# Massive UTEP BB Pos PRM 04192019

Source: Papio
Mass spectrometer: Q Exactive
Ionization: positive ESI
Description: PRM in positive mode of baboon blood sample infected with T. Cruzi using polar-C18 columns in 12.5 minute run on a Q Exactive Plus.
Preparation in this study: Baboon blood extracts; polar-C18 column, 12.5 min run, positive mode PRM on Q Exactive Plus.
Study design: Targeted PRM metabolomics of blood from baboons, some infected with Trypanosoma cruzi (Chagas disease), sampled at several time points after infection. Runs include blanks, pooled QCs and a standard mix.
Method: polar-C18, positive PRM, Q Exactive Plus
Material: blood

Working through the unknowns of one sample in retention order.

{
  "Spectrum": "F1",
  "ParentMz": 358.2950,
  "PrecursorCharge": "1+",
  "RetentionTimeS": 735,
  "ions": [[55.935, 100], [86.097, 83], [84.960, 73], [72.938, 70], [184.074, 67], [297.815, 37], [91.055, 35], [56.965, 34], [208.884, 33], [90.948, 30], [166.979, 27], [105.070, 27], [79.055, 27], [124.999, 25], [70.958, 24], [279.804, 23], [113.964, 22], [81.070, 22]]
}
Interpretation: Fragments with one fitting formula: 105.070 C8H9+, 91.055 C7H7+, 86.097 C5H12N+, 81.070 C6H9+, 79.055 C6H7+. Often a marker: 91.055 (benzyl or tropylium); isomers are possible. No confident formula. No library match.

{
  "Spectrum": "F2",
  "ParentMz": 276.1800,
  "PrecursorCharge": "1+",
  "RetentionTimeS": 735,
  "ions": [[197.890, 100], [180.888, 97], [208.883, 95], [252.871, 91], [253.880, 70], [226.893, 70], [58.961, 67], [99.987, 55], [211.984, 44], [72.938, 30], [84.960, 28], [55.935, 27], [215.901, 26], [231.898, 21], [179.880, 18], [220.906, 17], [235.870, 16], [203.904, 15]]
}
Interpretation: Likely inorganic or metal-containing ion. Estimated probability 0.80.

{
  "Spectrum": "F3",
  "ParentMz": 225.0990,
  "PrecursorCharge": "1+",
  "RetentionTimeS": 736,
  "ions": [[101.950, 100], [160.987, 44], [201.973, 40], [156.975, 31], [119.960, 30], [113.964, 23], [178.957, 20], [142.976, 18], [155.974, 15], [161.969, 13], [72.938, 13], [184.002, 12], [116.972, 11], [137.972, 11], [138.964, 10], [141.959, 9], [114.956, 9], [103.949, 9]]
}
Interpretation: Likely inorganic or metal-containing ion. Estimated probability 0.80.
